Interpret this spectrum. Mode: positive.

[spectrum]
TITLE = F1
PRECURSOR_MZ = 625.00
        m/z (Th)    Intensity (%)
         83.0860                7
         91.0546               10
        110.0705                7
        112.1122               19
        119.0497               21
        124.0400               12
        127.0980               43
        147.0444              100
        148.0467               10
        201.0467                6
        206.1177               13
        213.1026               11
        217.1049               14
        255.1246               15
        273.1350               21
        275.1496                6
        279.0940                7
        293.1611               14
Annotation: Reads as inorganic or metal-containing ion. This scan alone may not settle the call. (p = 0.78). Retention time: 142 s.

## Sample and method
Source given for the study: cover crops
Preparation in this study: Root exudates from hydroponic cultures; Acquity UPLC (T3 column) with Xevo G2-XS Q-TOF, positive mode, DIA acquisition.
Setting: hydroponic
Method: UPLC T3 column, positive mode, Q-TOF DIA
Material: root exudate
Study: CoverCrop RootExudates LCMS/MS DIA
Keywords: cover crops, root exudates
Accession: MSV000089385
